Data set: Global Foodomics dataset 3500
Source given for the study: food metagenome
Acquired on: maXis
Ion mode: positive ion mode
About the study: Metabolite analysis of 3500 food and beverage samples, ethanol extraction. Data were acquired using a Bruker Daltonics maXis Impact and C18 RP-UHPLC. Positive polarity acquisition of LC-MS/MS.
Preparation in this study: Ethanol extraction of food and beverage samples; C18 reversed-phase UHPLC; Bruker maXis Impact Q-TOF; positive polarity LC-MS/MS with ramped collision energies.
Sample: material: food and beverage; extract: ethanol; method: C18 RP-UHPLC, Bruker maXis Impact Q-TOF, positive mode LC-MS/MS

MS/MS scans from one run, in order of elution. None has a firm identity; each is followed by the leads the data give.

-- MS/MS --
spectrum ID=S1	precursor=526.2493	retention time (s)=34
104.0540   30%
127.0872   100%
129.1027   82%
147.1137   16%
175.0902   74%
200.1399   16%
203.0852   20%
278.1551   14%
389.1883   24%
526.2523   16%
Best ion formula, uncertain: C21H37N5NaO9+. Another ion of the same compound would help confirm this. Confidence 0.73.

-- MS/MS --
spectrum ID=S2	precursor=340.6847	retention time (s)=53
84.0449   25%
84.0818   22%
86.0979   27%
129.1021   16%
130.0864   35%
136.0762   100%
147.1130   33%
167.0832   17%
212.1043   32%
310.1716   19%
Fragments with one fitting formula: 136.0762 C8H10NO+, 84.0818 C5H10N+, 84.0449 C4H6NO+.

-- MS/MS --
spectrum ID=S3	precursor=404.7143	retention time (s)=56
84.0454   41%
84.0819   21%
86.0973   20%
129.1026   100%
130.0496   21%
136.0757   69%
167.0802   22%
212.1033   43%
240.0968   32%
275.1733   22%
Fragments with one fitting formula: 130.0496 C5H8NO3+, 129.1026 C6H13N2O+, 86.0973 C5H12N+, 84.0454 C4H6NO+.
